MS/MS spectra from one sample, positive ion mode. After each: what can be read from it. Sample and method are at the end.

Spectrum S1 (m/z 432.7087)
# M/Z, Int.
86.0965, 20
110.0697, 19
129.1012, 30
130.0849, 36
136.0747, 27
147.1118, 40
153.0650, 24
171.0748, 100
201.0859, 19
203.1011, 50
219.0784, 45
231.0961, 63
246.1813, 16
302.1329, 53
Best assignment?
By mass alone: 86.0965 C5H12N+. Commonly read as 86.0965 (leucine or isoleucine immonium), though other structures fit. Retention time: 2.7 min.

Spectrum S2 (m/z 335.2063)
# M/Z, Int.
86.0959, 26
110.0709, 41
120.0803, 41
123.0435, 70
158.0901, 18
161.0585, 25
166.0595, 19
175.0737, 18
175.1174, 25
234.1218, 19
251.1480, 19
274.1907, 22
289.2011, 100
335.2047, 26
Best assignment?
Precursor loses CH2O2 to 289.2011. By mass alone: 86.0959 C5H12N+. Commonly read as 86.0959 (leucine or isoleucine immonium), though other structures fit. Formula candidates: C17H27N4O3+ 0.43. Retention time: 2.9 min.

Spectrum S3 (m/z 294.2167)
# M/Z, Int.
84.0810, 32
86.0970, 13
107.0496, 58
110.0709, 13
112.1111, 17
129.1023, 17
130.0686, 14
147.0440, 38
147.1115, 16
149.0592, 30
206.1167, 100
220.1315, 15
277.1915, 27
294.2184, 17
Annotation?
By mass alone: 112.1111 C7H14N+, 86.0970 C5H12N+, 84.0810 C5H10N+. Commonly read as 84.0810 (lysine or pipecolate immonium), though other structures fit. Retention time: 1.0 min.

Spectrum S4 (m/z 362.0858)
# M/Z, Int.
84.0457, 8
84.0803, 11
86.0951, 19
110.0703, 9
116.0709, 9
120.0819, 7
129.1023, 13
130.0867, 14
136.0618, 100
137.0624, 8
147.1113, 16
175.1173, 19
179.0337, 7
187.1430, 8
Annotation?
By mass alone: 116.0709 C5H10NO2+, 86.0951 C5H12N+, 84.0803 C5H10N+. Commonly read as 86.0951 (leucine or isoleucine immonium), though other structures fit. Retention time: 0.5 min.

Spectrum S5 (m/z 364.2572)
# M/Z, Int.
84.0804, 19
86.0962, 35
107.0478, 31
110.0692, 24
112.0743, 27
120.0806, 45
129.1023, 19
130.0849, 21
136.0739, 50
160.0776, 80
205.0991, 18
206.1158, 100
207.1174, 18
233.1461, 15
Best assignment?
Ion C20H34N3O3+, likely [M+H]+ of C20H33N3O3; structure open. A better scan would help confirm this. Confidence 0.74. Retention time: 3.1 min.
Chance of each structure for C20H33N3O3 [M+H]+: CCCC(=O)NCCCCNCCCNC(=O)CCc1ccc(O)cc1 (in silico) 0.12; other 0.88
Peaks: 84.0804: C5H10N+; 86.0962: C5H12N+; 107.0478: C7H7O+; 110.0692: C5H8N3+; 112.0743: C6H10NO+; 120.0806: C8H10N+; 129.1023: C6H13N2O+; 130.0849: C6H12NO2+; 136.0739: C8H10NO+; 206.1158: C12H16NO2+

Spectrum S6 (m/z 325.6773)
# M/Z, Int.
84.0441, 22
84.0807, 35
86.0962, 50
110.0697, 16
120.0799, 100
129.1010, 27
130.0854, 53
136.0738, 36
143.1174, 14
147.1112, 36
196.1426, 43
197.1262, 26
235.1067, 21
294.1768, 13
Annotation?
By mass alone: 86.0962 C5H12N+, 84.0807 C5H10N+. Commonly read as 86.0962 (leucine or isoleucine immonium), 84.0807 (lysine or pipecolate immonium), though other structures fit. Retention time: 2.9 min.

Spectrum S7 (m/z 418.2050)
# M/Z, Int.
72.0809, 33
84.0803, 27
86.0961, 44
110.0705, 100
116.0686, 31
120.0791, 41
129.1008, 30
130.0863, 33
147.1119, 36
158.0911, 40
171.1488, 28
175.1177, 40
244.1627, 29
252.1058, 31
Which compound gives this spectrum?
By mass alone: 116.0686 C5H10NO2+, 86.0961 C5H12N+, 84.0803 C5H10N+, 72.0809 C4H10N+. Commonly read as 86.0961 (leucine or isoleucine immonium), 84.0803 (lysine or pipecolate immonium), though other structures fit. Retention time: 2.7 min.

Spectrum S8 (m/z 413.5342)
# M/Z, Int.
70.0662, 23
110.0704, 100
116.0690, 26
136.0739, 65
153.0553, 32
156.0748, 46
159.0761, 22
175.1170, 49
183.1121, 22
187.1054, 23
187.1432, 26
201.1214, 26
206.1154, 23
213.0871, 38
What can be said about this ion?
By mass alone: 116.0690 C5H10NO2+, 70.0662 C4H8N+. Commonly read as 70.0662 (proline immonium), though other structures fit. Retention time: 2.5 min.

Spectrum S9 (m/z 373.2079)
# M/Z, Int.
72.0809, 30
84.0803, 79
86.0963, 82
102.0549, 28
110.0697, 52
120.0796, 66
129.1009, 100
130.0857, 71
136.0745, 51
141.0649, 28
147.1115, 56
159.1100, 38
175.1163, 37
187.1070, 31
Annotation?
By mass alone: 102.0549 C4H8NO2+, 86.0963 C5H12N+, 84.0803 C5H10N+, 72.0809 C4H10N+. Commonly read as 86.0963 (leucine or isoleucine immonium), 84.0803 (lysine or pipecolate immonium), though other structures fit. Retention time: 3.0 min.

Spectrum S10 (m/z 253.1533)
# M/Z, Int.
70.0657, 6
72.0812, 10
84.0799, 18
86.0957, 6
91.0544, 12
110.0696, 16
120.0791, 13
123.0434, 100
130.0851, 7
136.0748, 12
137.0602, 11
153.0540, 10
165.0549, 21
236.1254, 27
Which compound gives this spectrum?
[M+H]+ of C13H20N2O3; best candidate, uncertain: N-(4-aminobutyl)-3-(3,4-dihydroxyphenyl)propanimidic acid, NCCCCNC(=O)CCc1ccc(O)c(O)c1. A better scan would help confirm this. Confidence 0.62. Retention time: 0.7 min.
Chance of each structure for C13H20N2O3 [M+H]+: N-(4-aminobutyl)-3-(3,4-dihydroxyphenyl)propanimidic acid, NCCCCNC(=O)CCc1ccc(O)c(O)c1 0.62; other 0.38
Peaks: 70.0657: C4H8N+; 72.0812: C4H10N+; 84.0799: C5H10N+; 86.0957: C5H12N+; 91.0544: C7H7+; 120.0791: C8H10N+; 123.0434: C7H7O2+; 130.0851: C6H12NO2+; 136.0748: C8H10NO+; 137.0602: C8H9O2+; 153.0540: C8H9O3+; 165.0549: C9H9O3+ (loss of C4H12N2); 236.1254: C13H18NO3+ (loss of NH3)

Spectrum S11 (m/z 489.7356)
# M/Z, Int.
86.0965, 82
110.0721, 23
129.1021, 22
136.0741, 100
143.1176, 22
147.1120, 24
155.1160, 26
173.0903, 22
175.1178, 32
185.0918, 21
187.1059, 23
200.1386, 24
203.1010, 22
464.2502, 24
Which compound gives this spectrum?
By mass alone: 86.0965 C5H12N+. Commonly read as 86.0965 (leucine or isoleucine immonium), though other structures fit. Retention time: 2.5 min.

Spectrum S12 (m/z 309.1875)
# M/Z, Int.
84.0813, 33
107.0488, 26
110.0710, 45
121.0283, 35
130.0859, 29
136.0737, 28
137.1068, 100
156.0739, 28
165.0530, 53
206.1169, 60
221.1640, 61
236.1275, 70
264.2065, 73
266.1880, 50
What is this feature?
By mass alone: 84.0813 C5H10N+. Commonly read as 84.0813 (lysine or pipecolate immonium), though other structures fit. Retention time: 1.7 min.

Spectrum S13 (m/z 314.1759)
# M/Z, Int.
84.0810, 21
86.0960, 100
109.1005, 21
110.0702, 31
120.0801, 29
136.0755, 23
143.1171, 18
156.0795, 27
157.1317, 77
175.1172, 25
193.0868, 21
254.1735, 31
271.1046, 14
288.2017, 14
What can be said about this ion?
By mass alone: 86.0960 C5H12N+, 84.0810 C5H10N+. Commonly read as 86.0960 (leucine or isoleucine immonium), 84.0810 (lysine or pipecolate immonium), though other structures fit. Retention time: 3.1 min.

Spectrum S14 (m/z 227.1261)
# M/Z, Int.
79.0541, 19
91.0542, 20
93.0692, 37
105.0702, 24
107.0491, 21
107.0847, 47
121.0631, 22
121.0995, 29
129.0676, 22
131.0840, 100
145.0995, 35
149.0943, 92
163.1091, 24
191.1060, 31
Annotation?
[M+H]+ of C12H18O4; best candidate, uncertain: 12-hydroxyjasmonic acid, O=C(O)CC1CCC(=O)C1CC=CCCO. Class: Fatty Acyls. A better scan would help confirm this. Confidence 0.51. Retention time: 3.1 min.
Chance of each structure for C12H18O4 [M+H]+: 12-hydroxyjasmonic acid, O=C(O)CC1CCC(=O)C1CC=CCCO 0.51; 4'-hydroxyjasmonic acid, CC(O)C=CCC1C(=O)CCC1CC(=O)O 0.07; 8-hydroxyjasmonic acid, CCC=CC(O)C1C(=O)CCC1CC(=O)O 0.03; other 0.39
Peaks: 79.0541: C6H7+; 91.0542: C7H7+; 93.0692: C7H9+; 105.0702: C8H9+; 107.0491: C7H7O+; 107.0847: C8H11+; 121.0631: C8H9O+; 121.0995: C9H13+; 129.0676: C10H9+ (loss of C2H10O4); 131.0840: C10H11+ (loss of C2H8O4); 145.0995: C11H13+ (loss of CH6O4); 149.0943: C10H13O+ (loss of C2H6O3); 163.1091: C11H15O+ (loss of CH2O2 + H2O); 191.1060: C12H15O2+ (loss of 2 H2O)

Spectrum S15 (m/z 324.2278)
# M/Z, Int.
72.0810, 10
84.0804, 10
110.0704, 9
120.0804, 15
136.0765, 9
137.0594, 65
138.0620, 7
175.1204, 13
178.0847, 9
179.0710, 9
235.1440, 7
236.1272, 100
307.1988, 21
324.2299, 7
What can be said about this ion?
Ion C17H30N3O3+, likely [M+H]+ of C17H29N3O3; structure open. A better scan would help confirm this. Confidence 0.81. Retention time: 0.8 min.
Chance of each structure for C17H29N3O3 [M+H]+: COc1cc(CCC(=O)NCCCNCCCCN)ccc1O (in silico) 0.15; other 0.85
Peaks: 72.0810: C4H10N+; 84.0804: C5H10N+; 110.0704: C5H8N3+; 120.0804: C8H10N+; 136.0765: C8H10NO+; 137.0594: C8H9O2+; 175.1204: C11H15N2+; 178.0847: C10H12NO2+; 179.0710: C10H11O3+; 235.1440: C13H19N2O2+ (loss of C4H11NO); 236.1272: C13H18NO3+ (loss of C4H12N2); 307.1988: C17H27N2O3+ (loss of NH3); 324.2299: C17H30N3O3+ (precursor)

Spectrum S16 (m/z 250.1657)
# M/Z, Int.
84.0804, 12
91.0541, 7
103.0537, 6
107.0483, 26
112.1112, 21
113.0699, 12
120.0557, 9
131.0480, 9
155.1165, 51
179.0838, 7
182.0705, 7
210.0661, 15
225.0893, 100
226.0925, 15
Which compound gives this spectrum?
By mass alone: 112.1112 C7H14N+, 84.0804 C5H10N+. Retention time: 3.0 min.

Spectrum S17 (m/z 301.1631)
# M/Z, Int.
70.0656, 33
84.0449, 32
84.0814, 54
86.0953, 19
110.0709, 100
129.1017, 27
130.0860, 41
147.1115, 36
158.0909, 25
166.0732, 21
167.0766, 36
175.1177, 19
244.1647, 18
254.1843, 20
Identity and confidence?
By mass alone: 86.0953 C5H12N+, 84.0814 C5H10N+, 84.0449 C4H6NO+, 70.0656 C4H8N+. Commonly read as 86.0953 (leucine or isoleucine immonium), 84.0814 (lysine or pipecolate immonium), 84.0449 (glutamate or glutamine fragment), though other structures fit. Retention time: 0.7 min.

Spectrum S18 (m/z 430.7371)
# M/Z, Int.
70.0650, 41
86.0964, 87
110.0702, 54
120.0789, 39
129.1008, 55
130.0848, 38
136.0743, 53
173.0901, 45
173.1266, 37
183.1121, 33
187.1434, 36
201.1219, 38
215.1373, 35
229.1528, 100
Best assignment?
By mass alone: 86.0964 C5H12N+, 70.0650 C4H8N+. Commonly read as 86.0964 (leucine or isoleucine immonium), 70.0650 (proline immonium), though other structures fit. Retention time: 3.0 min.

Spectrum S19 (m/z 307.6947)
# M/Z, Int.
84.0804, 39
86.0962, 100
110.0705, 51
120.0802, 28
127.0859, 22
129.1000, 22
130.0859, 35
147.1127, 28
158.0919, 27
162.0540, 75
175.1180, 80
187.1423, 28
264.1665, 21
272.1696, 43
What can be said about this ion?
By mass alone: 86.0962 C5H12N+, 84.0804 C5H10N+. Commonly read as 86.0962 (leucine or isoleucine immonium), 84.0804 (lysine or pipecolate immonium), though other structures fit. Retention time: 2.7 min.

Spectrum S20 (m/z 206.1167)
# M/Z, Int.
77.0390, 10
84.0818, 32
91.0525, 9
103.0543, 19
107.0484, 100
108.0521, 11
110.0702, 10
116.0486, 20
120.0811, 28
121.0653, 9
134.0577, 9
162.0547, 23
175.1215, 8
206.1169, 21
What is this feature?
Ion C12H16NO2+, likely [M+H]+ of C12H15NO2; structure open. Confidence 0.78. Retention time: 0.6 min.
Peaks: 77.0390: C6H5+; 84.0818: C5H10N+; 91.0525: C7H7+; 103.0543: C8H7+; 107.0484: C7H7O+ (loss of C5H9NO); 116.0486: C8H6N+ (loss of C4H10O2); 120.0811: C8H10N+ (loss of C4H6O2); 121.0653: C8H9O+ (loss of C4H7NO); 134.0577: C8H8NO+ (loss of C4H8O); 162.0547: C9H8NO2+ (loss of C3H8); 206.1169: C12H16NO2+ (precursor)

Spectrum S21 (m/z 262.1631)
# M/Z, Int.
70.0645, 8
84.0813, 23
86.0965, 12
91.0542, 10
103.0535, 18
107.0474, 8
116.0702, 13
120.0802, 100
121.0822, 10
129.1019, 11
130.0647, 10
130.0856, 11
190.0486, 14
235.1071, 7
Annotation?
Ion C12H24NO5+, likely [M+H]+ of C12H23NO5; structure open. A better scan would help confirm this. Confidence 0.79. Retention time: 2.8 min.
Peaks: 70.0645: C4H8N+; 84.0813: C5H10N+; 86.0965: C5H12N+; 91.0542: C7H7+; 103.0535: C8H7+; 107.0474: C7H7O+; 116.0702: C5H10NO2+; 120.0802: C8H10N+; 130.0647: C9H8N+; 130.0856: C6H12NO2+

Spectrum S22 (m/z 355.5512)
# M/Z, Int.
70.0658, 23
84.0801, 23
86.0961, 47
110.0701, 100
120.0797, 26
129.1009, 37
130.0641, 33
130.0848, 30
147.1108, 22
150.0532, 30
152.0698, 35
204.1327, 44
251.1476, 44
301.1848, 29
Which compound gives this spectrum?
By mass alone: 86.0961 C5H12N+, 84.0801 C5H10N+, 70.0658 C4H8N+. Commonly read as 86.0961 (leucine or isoleucine immonium), 84.0801 (lysine or pipecolate immonium), 70.0658 (proline immonium), though other structures fit. Retention time: 3.2 min.

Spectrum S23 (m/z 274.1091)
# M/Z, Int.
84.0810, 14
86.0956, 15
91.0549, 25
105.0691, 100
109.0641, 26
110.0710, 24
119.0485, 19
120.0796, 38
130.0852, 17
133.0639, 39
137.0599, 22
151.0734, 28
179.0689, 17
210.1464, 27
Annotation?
By mass alone: 86.0956 C5H12N+, 84.0810 C5H10N+. Commonly read as 86.0956 (leucine or isoleucine immonium), though other structures fit. Formula candidates: C15H16NO4+ 0.41; C12H20NO4S+ 0.27. Retention time: 2.9 min.

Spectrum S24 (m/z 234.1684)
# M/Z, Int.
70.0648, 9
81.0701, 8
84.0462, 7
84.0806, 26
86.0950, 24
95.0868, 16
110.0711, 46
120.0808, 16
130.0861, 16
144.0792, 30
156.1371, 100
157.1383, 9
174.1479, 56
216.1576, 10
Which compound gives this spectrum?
Ion formula probably C11H24NO4+. A better scan would help confirm this. Confidence 0.89. Retention time: 2.6 min.
Peaks: 70.0648: C4H8N+; 81.0701: C6H9+; 84.0806: C5H10N+; 86.0950: C5H12N+; 120.0808: C8H10N+; 130.0861: C6H12NO2+; 156.1371: C9H18NO+ (loss of C2H6O3); 174.1479: C9H20NO2+ (loss of C2H4O2); 216.1576: C11H22NO3+ (loss of H2O)

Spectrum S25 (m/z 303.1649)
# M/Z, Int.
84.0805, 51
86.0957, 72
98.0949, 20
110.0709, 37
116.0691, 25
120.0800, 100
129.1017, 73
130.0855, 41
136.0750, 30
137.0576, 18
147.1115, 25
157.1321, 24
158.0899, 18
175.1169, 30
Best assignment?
By mass alone: 116.0691 C5H10NO2+, 98.0949 C6H12N+, 86.0957 C5H12N+, 84.0805 C5H10N+. Commonly read as 86.0957 (leucine or isoleucine immonium), 84.0805 (lysine or pipecolate immonium), though other structures fit. Retention time: 2.6 min.

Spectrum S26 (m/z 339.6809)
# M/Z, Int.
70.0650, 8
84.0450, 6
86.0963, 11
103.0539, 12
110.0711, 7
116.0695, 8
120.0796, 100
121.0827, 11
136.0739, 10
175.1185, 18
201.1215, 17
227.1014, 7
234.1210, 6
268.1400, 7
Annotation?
By mass alone: 116.0695 C5H10NO2+, 103.0539 C8H7+, 86.0963 C5H12N+, 84.0450 C4H6NO+, 70.0650 C4H8N+. Retention time: 2.9 min.

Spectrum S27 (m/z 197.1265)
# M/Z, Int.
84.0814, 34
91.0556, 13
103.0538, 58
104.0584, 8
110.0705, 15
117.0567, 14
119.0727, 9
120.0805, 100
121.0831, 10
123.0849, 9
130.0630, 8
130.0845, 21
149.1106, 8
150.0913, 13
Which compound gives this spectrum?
Ion formula C10H17N2O2+; adduct and structure open. A better scan would help confirm this. Confidence 0.92. Retention time: 0.8 min.
Chance of each structure for C10H13NO2 [M+NH4]+: Methyl l-phenylalaninate, COC(=O)C(N)Cc1ccccc1 0.34; N-(2-hydroxy-2-phenylethyl)acetamide, CC(=O)NCC(O)c1ccccc1 0.03; other 0.63
Peaks: 84.0814: C5H10N+; 103.0538: C8H7+ (loss of C2H10N2O2); 120.0805: C8H10N+ (loss of C2H7NO2); 130.0630: C9H8N+ (loss of CH9NO2); 130.0845: C6H12NO2+ (loss of C4H5N); 150.0913: C9H12NO+ (loss of CH5NO)

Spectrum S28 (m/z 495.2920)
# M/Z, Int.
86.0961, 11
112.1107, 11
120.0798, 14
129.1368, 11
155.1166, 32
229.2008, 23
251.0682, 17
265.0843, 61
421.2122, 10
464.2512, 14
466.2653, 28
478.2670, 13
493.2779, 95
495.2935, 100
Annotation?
Ion formula probably C28H39N4O4+. A better scan would help confirm this. Confidence 0.69. Retention time: 3.2 min.
Chance of each structure for C28H38N4O4 [M+H]+: O=C1CC2NCCCNCCCCN(CCCN1)C(=O)CCc1ccc(O)c(c1)Oc1ccc2cc1 (in silico) 0.11; other 0.89
Peaks: 86.0961: C5H12N+; 112.1107: C7H14N+; 120.0798: C8H10N+; 129.1368: C7H17N2+; 155.1166: C8H15N2O+; 229.2008: C11H25N4O+; 251.0682: C16H11O3+; 265.0843: C17H13O3+; 421.2122: C25H29N2O4+ (loss of C3H10N2); 464.2512: C27H34N3O4+ (loss of CH5N); 466.2653: C27H36N3O4+ (loss of CH3N); 478.2670: C28H36N3O4+ (loss of NH3); 495.2935: C28H39N4O4+ (precursor)

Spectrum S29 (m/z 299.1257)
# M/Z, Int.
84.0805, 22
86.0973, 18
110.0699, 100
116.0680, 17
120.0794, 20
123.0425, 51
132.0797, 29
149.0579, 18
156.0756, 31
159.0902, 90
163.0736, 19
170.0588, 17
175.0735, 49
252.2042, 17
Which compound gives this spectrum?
By mass alone: 86.0973 C5H12N+, 84.0805 C5H10N+. Commonly read as 86.0973 (leucine or isoleucine immonium), 84.0805 (lysine or pipecolate immonium), though other structures fit. Retention time: 3.0 min.

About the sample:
Sample origin: Mus musculus
Instrument: maXis
Preparation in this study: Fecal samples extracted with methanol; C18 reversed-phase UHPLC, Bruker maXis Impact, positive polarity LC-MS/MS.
Extract: methanol
Material: feces
Method: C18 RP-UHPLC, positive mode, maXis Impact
Dataset: SEED Mouse Fecal
Keywords: mouse, fecal, SEED
Repository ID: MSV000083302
